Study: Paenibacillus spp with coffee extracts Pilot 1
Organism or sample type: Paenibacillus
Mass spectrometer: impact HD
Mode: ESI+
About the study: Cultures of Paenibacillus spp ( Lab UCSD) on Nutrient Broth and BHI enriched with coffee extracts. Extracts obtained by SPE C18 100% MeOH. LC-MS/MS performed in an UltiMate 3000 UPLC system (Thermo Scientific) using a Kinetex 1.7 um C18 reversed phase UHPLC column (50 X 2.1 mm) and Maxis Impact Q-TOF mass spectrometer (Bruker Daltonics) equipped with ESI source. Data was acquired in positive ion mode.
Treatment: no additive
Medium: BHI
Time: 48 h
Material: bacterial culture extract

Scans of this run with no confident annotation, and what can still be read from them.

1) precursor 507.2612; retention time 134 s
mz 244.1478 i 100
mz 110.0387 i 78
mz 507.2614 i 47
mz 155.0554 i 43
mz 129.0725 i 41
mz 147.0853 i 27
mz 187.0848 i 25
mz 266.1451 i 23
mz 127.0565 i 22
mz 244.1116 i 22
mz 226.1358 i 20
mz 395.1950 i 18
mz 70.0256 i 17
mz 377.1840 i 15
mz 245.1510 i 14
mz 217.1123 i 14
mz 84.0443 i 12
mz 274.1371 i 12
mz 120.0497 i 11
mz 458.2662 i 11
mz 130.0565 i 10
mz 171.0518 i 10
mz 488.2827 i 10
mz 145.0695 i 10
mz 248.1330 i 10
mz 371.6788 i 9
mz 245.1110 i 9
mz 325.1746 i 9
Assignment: Low-mass fragments fit 84.0443 C4H6NO+. No formula scored well. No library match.

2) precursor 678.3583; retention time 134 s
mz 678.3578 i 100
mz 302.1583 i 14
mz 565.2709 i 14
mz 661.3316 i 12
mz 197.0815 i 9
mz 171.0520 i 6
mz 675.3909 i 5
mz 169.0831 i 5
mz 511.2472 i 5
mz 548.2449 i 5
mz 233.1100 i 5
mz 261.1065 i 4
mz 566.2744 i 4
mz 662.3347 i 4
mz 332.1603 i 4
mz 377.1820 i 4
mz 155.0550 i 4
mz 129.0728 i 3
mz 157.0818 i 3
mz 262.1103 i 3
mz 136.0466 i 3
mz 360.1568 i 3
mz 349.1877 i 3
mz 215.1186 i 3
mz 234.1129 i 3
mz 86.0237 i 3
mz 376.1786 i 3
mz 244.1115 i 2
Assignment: Precursor loses NH3 to 661.3316. Low-mass fragments fit 86.0237 C3H4NO2+. No formula scored well. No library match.

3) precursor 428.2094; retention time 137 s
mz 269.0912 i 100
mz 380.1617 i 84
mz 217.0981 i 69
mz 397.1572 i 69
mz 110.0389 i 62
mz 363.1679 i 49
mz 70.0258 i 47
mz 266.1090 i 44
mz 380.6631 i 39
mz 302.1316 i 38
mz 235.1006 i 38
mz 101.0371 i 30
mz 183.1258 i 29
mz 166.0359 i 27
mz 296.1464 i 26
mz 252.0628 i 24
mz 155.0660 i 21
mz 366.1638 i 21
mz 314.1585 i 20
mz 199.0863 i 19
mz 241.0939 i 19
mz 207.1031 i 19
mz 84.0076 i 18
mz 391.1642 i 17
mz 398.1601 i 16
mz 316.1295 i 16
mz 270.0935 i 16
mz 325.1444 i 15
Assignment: Likely calcium adduct ion: CaC17H39NO6Cl+.

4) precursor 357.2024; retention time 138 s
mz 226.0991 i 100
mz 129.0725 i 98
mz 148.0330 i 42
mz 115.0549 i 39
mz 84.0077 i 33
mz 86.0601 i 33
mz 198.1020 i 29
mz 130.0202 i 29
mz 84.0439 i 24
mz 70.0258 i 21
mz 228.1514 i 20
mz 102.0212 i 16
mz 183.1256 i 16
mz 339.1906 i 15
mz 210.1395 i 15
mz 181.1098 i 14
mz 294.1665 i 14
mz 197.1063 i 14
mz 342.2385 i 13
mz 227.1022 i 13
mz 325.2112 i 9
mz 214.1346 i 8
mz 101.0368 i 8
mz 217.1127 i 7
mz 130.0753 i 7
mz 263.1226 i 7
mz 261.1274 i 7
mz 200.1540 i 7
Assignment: Precursor loses H2O to 339.1906. Low-mass fragments fit 115.0549 C9H7+, 86.0601 C4H8NO+, 84.0439 C4H6NO+, 84.0077 C3H2NO2+. Commonly read as 84.0439 (glutamate or glutamine fragment), though other structures fit. No formula scored well. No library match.

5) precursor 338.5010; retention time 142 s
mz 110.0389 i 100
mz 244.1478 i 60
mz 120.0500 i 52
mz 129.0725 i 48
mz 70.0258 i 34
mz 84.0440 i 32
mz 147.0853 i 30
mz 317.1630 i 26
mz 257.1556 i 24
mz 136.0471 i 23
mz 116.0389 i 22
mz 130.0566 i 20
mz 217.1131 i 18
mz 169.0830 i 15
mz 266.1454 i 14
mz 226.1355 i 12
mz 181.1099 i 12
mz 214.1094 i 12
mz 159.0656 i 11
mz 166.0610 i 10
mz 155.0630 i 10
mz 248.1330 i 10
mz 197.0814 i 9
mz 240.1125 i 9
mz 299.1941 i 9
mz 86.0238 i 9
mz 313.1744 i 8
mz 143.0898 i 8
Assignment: Low-mass fragments fit 86.0238 C3H4NO2+, 84.0440 C4H6NO+. Commonly read as 84.0440 (glutamate or glutamine fragment), though other structures fit. No formula scored well. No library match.

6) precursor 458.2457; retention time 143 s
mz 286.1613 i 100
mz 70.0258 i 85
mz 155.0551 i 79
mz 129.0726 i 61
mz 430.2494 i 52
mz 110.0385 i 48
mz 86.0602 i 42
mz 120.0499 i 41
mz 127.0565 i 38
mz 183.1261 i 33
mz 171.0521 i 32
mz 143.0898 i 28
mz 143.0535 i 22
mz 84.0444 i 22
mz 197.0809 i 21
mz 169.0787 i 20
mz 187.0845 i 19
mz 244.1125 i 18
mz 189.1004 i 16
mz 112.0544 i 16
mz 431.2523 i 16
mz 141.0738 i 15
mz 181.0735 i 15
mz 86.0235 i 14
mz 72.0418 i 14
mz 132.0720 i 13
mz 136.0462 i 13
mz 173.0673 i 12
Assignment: Precursor loses CO to 430.2494. Low-mass fragments fit 86.0602 C4H8NO+, 86.0235 C3H4NO2+, 84.0444 C4H6NO+. Commonly read as 84.0444 (glutamate or glutamine fragment), though other structures fit. No formula scored well. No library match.

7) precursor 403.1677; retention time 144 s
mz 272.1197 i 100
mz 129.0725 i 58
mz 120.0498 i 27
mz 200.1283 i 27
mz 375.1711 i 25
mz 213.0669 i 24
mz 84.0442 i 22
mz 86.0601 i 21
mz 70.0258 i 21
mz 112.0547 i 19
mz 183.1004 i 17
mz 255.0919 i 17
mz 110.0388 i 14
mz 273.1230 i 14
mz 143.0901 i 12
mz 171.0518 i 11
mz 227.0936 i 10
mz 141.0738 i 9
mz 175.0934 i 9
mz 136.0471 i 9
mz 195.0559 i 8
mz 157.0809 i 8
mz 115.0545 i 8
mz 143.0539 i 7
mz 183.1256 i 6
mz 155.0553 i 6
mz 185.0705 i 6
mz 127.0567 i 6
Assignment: Precursor loses CO to 375.1711. Low-mass fragments fit 115.0545 C9H7+, 86.0601 C4H8NO+, 84.0442 C4H6NO+. Commonly read as 84.0442 (glutamate or glutamine fragment), though other structures fit. No formula scored well. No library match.

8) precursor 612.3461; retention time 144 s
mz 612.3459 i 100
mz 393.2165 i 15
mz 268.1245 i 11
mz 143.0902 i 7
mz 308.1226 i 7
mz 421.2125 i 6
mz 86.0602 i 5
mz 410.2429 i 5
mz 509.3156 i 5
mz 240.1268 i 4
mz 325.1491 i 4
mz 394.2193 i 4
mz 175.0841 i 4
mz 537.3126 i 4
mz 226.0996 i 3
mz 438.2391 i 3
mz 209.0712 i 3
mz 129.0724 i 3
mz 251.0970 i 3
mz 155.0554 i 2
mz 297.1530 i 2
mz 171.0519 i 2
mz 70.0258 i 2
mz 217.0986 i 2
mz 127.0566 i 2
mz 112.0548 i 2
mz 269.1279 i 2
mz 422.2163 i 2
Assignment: Precursor loses C2H5NO2 to 537.3126. Low-mass fragments fit 86.0602 C4H8NO+. No formula scored well. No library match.

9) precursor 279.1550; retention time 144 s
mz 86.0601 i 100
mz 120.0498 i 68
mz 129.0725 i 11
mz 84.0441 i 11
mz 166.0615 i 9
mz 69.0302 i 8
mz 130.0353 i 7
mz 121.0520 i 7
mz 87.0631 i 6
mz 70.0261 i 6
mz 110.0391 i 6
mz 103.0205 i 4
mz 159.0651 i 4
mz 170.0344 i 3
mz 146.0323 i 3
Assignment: Low-mass fragments fit 86.0601 C4H8NO+, 84.0441 C4H6NO+. No formula scored well. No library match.

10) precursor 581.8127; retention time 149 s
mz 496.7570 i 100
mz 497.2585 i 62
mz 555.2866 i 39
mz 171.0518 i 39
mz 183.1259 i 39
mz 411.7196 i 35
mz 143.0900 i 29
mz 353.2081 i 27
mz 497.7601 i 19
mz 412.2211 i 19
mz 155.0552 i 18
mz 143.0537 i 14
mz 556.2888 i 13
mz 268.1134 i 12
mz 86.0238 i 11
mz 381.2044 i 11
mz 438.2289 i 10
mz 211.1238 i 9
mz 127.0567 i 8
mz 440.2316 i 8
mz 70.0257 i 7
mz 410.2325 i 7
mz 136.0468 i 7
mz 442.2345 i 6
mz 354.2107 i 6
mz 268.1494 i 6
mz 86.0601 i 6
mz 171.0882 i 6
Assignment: Low-mass fragments fit 86.0601 C4H8NO+, 86.0238 C3H4NO2+. No formula scored well. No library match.

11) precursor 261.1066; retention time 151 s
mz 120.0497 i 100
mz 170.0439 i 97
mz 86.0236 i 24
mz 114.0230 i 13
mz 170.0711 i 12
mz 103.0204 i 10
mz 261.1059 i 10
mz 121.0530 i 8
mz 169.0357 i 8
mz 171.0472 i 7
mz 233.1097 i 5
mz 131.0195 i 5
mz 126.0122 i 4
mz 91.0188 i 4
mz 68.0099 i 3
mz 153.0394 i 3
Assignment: Low-mass fragments fit 86.0236 C3H4NO2+. No formula scored well. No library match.

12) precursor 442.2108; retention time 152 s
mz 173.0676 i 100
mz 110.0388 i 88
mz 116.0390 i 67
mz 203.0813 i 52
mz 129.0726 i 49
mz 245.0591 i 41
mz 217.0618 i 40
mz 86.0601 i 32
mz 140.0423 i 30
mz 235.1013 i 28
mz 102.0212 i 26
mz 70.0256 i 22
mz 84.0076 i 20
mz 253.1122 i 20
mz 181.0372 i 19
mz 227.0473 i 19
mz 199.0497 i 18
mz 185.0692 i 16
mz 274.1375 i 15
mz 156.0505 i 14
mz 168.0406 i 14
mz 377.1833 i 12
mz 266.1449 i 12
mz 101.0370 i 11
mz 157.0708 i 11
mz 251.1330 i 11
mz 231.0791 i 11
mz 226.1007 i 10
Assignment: Low-mass fragments fit 86.0601 C4H8NO+, 84.0076 C3H2NO2+. No formula scored well. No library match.

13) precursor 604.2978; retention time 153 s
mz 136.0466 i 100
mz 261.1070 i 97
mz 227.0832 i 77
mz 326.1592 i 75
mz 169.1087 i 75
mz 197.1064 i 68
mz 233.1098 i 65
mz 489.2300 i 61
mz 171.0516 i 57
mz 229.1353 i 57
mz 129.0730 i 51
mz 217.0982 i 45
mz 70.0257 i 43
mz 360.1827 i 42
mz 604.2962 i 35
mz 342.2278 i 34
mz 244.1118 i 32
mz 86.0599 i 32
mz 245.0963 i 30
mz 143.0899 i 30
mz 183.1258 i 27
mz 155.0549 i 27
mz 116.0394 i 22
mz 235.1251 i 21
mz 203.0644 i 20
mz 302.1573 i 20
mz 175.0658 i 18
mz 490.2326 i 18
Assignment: Low-mass fragments fit 86.0599 C4H8NO+. No formula scored well. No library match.

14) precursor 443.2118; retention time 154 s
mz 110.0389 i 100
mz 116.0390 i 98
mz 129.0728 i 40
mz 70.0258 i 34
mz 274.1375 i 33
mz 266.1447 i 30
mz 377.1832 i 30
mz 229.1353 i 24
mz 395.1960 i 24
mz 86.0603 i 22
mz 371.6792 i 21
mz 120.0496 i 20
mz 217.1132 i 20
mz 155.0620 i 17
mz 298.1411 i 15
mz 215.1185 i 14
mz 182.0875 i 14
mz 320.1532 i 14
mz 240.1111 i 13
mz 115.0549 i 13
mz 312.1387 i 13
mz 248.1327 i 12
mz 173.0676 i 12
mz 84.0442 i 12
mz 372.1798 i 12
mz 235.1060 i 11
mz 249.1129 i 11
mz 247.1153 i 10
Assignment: Low-mass fragments fit 115.0549 C9H7+, 86.0603 C4H8NO+, 84.0442 C4H6NO+. No formula scored well. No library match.

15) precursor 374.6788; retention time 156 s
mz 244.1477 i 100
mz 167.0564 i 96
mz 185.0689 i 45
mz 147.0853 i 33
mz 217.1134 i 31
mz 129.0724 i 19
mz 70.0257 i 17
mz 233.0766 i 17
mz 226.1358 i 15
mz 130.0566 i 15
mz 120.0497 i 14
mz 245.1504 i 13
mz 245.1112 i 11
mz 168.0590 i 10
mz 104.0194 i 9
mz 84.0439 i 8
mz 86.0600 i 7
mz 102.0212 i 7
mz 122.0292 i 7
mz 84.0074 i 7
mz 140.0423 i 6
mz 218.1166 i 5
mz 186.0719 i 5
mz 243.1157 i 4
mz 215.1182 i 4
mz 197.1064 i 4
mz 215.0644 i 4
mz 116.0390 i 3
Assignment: Low-mass fragments fit 167.0564 C6H7N4O2+, 86.0600 C4H8NO+, 84.0439 C4H6NO+, 84.0074 C3H2NO2+. No formula scored well. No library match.

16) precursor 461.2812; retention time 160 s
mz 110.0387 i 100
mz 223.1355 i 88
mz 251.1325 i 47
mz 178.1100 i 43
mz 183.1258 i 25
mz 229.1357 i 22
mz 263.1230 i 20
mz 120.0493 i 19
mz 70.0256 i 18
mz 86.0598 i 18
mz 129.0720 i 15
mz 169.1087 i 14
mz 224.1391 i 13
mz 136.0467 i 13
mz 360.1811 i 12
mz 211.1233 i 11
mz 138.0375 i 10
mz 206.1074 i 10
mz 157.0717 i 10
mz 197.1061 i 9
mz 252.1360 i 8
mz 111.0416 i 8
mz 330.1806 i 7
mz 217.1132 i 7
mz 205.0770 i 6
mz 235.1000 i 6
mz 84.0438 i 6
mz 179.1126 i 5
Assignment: Low-mass fragments fit 86.0598 C4H8NO+, 84.0438 C4H6NO+. No formula scored well. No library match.

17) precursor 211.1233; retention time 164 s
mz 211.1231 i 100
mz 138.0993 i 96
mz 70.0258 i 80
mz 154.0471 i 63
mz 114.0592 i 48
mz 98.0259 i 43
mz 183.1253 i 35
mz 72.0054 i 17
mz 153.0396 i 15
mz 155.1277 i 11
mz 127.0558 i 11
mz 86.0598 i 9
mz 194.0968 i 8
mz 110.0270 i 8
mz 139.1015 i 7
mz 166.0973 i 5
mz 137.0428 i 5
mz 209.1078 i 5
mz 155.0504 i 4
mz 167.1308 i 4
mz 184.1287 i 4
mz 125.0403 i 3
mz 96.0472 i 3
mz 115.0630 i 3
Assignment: No formula scored well. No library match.

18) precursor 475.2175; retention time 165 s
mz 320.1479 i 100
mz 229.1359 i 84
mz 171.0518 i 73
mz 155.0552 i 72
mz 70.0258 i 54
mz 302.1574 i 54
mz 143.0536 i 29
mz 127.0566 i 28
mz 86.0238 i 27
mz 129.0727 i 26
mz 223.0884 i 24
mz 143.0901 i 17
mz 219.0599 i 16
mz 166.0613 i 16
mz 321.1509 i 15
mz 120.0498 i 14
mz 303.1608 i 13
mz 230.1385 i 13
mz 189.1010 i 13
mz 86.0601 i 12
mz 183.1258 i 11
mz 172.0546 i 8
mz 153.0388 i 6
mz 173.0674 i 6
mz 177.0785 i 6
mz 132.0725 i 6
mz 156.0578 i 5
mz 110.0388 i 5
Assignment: Low-mass fragments fit 86.0601 C4H8NO+, 86.0238 C3H4NO2+. No formula scored well. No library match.

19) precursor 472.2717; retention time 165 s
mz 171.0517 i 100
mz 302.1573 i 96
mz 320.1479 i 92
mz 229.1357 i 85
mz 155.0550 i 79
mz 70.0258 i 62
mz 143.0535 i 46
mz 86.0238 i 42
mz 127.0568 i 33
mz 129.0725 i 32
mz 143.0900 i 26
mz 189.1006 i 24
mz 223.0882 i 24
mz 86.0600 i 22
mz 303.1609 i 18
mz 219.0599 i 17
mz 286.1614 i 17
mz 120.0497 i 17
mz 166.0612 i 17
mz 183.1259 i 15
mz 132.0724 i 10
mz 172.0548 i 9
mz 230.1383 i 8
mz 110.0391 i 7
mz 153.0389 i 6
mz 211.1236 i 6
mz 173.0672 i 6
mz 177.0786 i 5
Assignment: Low-mass fragments fit 86.0600 C4H8NO+, 86.0238 C3H4NO2+. No formula scored well. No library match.
